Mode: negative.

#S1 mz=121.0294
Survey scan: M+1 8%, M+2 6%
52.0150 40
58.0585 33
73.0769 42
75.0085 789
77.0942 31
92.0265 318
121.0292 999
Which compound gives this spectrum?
Likely formula C7H6O2 ([M-H]-, ion C7H5O2-). Observed at 1.5 min. CE 35.

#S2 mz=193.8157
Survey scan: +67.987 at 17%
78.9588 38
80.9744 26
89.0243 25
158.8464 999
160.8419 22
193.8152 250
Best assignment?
Likely inorganic or metal-containing ion. This scan alone may not settle the call. Observed at 1.5 min. CE 35.

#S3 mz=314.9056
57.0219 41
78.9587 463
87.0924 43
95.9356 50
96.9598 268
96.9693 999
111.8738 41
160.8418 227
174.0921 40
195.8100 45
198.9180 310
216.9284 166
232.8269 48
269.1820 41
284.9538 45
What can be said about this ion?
Likely inorganic or metal-containing ion. Observed at 1.5 min. CE 35.

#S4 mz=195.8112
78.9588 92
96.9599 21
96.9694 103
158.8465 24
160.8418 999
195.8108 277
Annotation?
Likely inorganic or metal-containing ion. Observed at 1.5 min. CE 35.

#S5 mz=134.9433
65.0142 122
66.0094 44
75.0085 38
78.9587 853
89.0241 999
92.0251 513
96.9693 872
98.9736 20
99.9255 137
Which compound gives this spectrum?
Likely inorganic or metal-containing ion. This scan alone may not settle the call. The spectrum may be mixed. Observed at 1.5 min. CE 35.

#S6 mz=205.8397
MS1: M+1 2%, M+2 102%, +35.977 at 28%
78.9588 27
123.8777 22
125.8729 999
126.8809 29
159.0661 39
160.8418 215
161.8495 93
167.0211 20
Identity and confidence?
Likely inorganic or metal-containing ion. Observed at 1.5 min. CE 35.

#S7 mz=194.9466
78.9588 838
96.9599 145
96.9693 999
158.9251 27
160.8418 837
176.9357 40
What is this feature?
Likely inorganic or metal-containing ion. Observed at 1.5 min. CE 35.

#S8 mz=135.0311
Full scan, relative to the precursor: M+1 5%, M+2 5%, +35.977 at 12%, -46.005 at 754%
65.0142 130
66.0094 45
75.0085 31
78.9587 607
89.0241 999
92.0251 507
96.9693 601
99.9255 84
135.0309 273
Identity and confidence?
Composition C5H3N4O-; not identified further. This scan alone may not settle the call. Observed at 1.5 min. CE 35.

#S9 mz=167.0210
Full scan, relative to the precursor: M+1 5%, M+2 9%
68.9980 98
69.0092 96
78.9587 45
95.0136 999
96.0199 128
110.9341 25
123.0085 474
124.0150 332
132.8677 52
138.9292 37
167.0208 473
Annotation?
Composition C5H3N4O3-; not identified further. Observed at 1.5 min. CE 35.

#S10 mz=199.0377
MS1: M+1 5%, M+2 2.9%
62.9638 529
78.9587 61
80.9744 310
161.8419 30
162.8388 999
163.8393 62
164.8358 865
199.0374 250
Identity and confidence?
Likely formula C5H13O6P ([M-H]-, ion C5H12O6P-). Some main peaks are unassigned, so the spectrum may be mixed. Observed at 1.5 min. CE 35.

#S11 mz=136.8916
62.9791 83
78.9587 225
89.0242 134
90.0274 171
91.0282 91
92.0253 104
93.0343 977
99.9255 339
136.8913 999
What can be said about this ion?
Likely inorganic or metal-containing ion. This scan alone may not settle the call. Observed at 1.5 min. CE 35.

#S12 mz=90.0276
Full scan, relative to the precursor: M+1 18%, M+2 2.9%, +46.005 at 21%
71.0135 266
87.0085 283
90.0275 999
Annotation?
Composition C3H5O3-; not identified further. What was isolated is the M+1 isotope of that ion. Observed at 1.5 min. CE 35.

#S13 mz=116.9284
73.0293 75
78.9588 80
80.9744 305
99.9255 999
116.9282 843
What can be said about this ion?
Likely inorganic or metal-containing ion. Observed at 1.5 min. CE 35.

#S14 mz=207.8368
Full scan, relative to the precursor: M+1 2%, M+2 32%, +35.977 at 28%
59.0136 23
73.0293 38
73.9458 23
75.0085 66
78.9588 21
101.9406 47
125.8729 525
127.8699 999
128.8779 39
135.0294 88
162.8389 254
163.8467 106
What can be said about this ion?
Likely inorganic or metal-containing ion. Observed at 1.5 min. CE 35.

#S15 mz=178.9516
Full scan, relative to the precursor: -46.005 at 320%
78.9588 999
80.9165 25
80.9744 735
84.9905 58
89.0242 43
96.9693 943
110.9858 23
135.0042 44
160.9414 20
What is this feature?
Likely inorganic or metal-containing ion. Observed at 1.5 min. CE 35.

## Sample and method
Organism: Homo sapiens
MS platform: Thermo Fusion Tribrid Orbitrap
Material: colon biopsy
Treatment: before FMT-AID
Clinical group: ulcerative colitis
Sample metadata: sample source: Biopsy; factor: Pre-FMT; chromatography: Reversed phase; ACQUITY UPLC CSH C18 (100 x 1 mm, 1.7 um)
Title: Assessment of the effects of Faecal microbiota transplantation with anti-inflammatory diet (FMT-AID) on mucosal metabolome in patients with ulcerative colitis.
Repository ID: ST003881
